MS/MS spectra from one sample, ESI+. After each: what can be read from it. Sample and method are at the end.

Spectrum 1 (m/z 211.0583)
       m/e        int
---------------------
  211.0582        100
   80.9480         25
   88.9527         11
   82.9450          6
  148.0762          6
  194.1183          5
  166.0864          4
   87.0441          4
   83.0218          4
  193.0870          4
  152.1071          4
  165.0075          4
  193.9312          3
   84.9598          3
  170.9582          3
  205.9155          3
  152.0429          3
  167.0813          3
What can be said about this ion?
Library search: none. Formula: undetermined. Low-mass fragments fit 87.0441 C4H7O2+. Observed at 1.1 min.

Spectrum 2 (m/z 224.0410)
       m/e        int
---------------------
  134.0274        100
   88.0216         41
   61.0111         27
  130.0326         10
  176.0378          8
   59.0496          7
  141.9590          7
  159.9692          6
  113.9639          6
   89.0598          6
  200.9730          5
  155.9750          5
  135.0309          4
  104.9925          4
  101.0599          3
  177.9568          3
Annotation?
Fragment formulas: 176.0378 C6H10NO3S+, 134.0274 C4H8NO2S+, 130.0326 C5H8NOS+, 88.0216 C3H6NS+, 61.0111 C2H5S+, 59.0496 C3H7O+. Likely formula C7H13NO3S2 ([M+H]+, ion C7H14NO3S2+). (p = 0.84). Observed at 1.7 min.
Structure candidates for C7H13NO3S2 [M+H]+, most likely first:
- 2-acetamido-3-(methylsulfanylmethylsulfanyl)propanoic acid, CSCSCC(NC(C)=O)C(=O)O, p=45%
- other, p=55%

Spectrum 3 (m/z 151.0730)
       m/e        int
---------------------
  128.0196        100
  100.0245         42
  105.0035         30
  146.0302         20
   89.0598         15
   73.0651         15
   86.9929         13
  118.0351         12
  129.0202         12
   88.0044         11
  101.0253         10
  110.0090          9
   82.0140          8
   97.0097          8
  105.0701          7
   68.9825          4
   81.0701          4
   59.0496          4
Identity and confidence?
Composition C7H12NaO2+; not identified further. Another ion of the same compound would help confirm this. Some main peaks are unassigned, so the spectrum may be mixed. Observed at 1.2 min.

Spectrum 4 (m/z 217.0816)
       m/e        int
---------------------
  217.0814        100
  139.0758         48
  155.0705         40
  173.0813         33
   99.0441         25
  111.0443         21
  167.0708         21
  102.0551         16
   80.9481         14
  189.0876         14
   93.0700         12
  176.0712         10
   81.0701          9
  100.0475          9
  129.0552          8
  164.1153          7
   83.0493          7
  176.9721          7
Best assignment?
Tentative composition C8H13N2O5+. This spectrum alone may not be enough to confirm it. Observed at 2.4 min.

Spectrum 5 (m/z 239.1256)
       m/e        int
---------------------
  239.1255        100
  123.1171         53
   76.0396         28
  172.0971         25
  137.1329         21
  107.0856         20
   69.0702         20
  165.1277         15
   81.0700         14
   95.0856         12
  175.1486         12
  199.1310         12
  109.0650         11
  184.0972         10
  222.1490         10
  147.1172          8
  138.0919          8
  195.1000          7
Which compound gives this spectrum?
Tentative composition C11H20NaO4+. This spectrum alone may not be enough to confirm it. (p = 0.75). Observed at 2.3 min.

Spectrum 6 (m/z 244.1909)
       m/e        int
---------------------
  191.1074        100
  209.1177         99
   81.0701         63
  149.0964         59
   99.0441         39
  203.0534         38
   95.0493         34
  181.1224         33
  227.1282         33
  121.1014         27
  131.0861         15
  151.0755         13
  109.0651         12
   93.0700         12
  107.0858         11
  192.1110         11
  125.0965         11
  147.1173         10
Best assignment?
Fragments: 149.0964 C10H13O+, 99.0441 C5H7O2+, 95.0493 C6H7O+, 81.0701 C6H9+. Composition C13H26NO3+; not identified further. (p = 0.98). Observed at 2.3 min.

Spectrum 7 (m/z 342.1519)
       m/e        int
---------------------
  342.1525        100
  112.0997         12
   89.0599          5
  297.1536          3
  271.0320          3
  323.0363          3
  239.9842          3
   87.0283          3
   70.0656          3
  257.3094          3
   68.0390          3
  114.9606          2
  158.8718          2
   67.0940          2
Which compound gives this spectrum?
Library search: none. Formula: undetermined. Low-mass fragments fit 89.0599 C4H9O2+, 70.0656 C4H8N+. Observed at 1.7 min.

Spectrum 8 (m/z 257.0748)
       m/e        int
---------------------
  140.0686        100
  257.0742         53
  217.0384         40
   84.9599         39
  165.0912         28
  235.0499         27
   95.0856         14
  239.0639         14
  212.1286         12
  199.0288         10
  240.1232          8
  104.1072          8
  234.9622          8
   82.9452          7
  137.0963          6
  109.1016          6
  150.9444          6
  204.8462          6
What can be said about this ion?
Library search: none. Formula: undetermined. Neutral losses: H2O to 239.0639. Observed at 1.7 min.

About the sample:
Species: Mus musculus
Mass spectrometer: Q Exactive
Study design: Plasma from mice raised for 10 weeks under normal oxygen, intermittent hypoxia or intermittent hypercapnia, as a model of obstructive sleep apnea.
Material: blood plasma
Time: 10 weeks
Data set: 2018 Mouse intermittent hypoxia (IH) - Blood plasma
Keywords: intermittent hypoxia, Blood plasma
Repository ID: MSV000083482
